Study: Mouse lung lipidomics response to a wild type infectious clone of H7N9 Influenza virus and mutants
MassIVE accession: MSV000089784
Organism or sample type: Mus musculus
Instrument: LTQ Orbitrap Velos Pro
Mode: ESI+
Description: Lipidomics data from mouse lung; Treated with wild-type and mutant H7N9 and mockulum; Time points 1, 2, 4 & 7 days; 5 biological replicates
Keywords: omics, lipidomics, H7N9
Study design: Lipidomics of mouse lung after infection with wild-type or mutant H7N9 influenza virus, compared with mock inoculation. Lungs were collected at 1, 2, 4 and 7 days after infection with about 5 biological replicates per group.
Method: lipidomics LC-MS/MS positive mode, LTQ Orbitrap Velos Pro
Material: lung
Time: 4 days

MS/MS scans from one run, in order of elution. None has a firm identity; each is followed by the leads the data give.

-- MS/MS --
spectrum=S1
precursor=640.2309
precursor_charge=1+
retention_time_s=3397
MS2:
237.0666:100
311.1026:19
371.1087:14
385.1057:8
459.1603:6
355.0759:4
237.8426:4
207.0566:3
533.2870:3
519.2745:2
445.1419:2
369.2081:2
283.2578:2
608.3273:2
Tentative formulas, best first: C32H38N3O9S+ (score 0.08, explains 78%). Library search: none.

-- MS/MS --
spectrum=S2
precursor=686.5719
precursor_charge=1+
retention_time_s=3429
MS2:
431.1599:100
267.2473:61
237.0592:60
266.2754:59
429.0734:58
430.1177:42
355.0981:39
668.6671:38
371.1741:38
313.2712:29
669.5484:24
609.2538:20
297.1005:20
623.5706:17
Precursor loses NH3 to 669.5484. Best ion formula, uncertain: C43H76NO5+.

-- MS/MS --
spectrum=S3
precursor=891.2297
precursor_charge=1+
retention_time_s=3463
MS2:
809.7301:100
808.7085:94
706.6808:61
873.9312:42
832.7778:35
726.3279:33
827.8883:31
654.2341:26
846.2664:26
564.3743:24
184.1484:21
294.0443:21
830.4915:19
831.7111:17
Best ion formula, uncertain: C42H44NaO20+. Some main peaks are unassigned, so the spectrum may be mixed.

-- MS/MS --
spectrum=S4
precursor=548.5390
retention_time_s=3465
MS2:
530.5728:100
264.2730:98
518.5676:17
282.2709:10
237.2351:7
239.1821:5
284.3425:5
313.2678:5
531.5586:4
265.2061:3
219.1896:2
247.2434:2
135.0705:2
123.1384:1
Composition C36H70NO2+; not identified further. This scan alone may not settle the call. Some main peaks are unassigned, so the spectrum may be mixed.

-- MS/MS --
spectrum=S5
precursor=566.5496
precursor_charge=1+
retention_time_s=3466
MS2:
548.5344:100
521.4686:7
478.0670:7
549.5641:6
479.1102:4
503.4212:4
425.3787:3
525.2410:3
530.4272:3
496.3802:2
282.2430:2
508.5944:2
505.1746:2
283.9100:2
Best ion formula, uncertain: C36H72NO3+.

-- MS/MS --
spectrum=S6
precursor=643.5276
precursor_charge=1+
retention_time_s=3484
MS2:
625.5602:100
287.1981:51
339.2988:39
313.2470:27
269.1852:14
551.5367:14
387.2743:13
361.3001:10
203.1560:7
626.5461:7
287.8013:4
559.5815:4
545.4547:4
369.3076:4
Composition C41H71O5+; not identified further. This scan alone may not settle the call. Some main peaks are unassigned, so the spectrum may be mixed.

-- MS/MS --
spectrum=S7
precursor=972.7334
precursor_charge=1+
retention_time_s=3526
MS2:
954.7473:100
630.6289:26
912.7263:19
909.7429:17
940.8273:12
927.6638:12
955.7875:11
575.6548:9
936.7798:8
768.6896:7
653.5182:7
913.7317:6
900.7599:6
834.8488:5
Best ion formula, uncertain: C54H102NO13+.

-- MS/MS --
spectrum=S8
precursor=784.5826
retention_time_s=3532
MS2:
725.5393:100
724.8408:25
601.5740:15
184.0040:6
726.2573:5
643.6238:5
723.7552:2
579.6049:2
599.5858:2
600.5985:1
Best ion formula, uncertain: C44H83NO8P+. This scan alone may not settle the call.

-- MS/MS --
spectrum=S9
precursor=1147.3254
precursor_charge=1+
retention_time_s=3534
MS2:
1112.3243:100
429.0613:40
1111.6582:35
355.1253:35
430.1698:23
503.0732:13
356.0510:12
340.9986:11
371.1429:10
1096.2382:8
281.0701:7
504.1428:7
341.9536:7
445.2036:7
Best ion formula, uncertain: C54H60NaO26+.

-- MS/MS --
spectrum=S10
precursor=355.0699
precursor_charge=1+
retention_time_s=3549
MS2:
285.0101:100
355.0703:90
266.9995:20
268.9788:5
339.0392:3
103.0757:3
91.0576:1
Reads as siloxane background ion. (p = 0.95)

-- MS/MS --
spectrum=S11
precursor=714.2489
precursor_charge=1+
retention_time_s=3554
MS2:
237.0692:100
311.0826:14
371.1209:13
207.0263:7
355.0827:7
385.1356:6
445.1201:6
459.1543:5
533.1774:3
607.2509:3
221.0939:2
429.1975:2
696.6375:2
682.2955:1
Tentative formulas, best first: C30H46NNaO15P+ (score 0.20, explains 92%); C25H50NO18P2+ (score 0.17, explains 92%). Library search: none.

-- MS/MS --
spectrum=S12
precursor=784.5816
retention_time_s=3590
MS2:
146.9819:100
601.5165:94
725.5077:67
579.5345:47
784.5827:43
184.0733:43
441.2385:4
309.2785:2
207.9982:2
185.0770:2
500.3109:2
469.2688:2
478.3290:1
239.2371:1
Precursor loses C3H9N to 725.5077. Best ion formula, uncertain: C42H84NNaO8P+. (p = 0.63)

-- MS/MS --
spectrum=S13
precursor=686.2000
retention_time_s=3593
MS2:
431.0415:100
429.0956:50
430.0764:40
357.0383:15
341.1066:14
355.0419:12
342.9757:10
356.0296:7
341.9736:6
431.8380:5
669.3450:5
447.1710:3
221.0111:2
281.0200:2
Reads as siloxane background ion. This scan alone may not settle the call. (p = 0.93)

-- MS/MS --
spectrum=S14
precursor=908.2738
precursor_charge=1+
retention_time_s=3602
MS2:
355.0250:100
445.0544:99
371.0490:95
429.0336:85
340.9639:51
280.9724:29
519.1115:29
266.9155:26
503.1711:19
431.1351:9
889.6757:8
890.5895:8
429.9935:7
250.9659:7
Reads as siloxane background ion. This scan alone may not settle the call. (p = 0.93)

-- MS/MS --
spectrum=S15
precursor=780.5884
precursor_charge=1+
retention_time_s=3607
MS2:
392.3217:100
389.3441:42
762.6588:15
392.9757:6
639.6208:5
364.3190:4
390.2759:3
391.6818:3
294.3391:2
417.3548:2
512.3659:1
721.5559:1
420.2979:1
Best ion formula, uncertain: C45H83NO7P+. (p = 0.56)

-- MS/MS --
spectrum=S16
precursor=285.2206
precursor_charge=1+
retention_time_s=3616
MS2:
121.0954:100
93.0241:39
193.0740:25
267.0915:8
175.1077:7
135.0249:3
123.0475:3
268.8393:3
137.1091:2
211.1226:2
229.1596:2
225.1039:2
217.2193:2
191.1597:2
Composition C20H29O+; not identified further. This scan alone may not settle the call. Some main peaks are unassigned, so the spectrum may be mixed.

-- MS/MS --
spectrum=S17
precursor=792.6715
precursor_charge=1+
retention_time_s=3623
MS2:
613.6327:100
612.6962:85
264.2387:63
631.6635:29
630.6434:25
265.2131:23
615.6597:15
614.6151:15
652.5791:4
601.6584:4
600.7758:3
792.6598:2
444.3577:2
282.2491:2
Composition C48H90NO7+; not identified further. This scan alone may not settle the call.

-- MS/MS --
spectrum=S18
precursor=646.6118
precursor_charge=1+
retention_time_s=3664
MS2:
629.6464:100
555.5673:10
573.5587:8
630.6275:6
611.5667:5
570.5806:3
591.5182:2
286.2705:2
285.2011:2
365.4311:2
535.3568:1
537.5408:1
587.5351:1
Composition C42H80NO3+; not identified further. This scan alone may not settle the call. Some main peaks are unassigned, so the spectrum may be mixed.

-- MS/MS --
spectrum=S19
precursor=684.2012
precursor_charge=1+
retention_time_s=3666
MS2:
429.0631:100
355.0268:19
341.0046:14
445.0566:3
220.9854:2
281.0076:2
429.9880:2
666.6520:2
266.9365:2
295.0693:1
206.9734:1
Reads as siloxane background ion. This scan alone may not settle the call. (p = 0.93)

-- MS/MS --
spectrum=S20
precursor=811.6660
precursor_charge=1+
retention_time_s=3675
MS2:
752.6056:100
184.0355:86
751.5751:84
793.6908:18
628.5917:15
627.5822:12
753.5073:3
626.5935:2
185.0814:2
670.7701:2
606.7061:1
A weak lead: SM 42:3;O2, C47H91N2O6P, [M+H]+.

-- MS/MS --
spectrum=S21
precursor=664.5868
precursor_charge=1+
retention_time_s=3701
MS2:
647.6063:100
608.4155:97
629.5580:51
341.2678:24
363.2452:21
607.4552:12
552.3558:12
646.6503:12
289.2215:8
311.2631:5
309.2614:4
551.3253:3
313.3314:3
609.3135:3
Best ion formula, uncertain: C41H78NO5+. Some main peaks are unassigned, so the spectrum may be mixed.

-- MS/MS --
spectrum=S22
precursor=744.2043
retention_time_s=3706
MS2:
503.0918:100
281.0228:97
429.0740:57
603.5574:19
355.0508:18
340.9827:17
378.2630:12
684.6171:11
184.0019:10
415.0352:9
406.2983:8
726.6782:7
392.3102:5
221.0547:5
Reads as siloxane background ion. This scan alone may not settle the call. (p = 0.93)

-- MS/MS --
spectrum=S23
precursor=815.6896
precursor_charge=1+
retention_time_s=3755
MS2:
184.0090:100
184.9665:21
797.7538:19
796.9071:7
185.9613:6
Best ion formula, uncertain: C47H94N2O6P+. What was isolated is the M+2 isotope of that ion.

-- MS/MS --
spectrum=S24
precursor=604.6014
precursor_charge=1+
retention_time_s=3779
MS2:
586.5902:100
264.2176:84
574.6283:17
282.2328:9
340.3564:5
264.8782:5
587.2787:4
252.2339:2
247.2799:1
Precursor loses H2O to 586.5902. Composition C40H78NO2+; not identified further. This scan alone may not settle the call. Some main peaks are unassigned, so the spectrum may be mixed.

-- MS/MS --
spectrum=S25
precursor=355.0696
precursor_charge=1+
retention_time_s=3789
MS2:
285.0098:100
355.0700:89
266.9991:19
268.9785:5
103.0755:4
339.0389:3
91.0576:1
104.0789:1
Reads as siloxane background ion. (p = 0.95)

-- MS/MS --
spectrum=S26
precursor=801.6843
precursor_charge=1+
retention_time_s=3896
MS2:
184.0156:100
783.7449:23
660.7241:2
Likely formula C46H94N2O6P ([M]+, ion C46H94N2O6P+). (p = 0.74)

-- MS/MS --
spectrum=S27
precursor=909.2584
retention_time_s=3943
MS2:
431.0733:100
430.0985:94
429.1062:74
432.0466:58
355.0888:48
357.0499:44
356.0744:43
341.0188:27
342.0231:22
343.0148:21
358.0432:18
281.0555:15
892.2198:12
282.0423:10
Reads as siloxane background ion. This scan alone may not settle the call. (p = 0.93)

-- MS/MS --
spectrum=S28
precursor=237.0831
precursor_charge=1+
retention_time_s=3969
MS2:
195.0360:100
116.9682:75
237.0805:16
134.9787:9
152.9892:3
Probably not a sample metabolite as such: calcium adduct ion, CaC8H21O3S+. (p = 0.93)

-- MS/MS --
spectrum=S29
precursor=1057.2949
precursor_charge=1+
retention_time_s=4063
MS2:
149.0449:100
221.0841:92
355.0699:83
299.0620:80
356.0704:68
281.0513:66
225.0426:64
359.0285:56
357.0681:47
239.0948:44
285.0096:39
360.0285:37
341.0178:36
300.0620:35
Low-mass fragments fit 149.0449 C5H9O5+. No formula scored well. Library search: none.
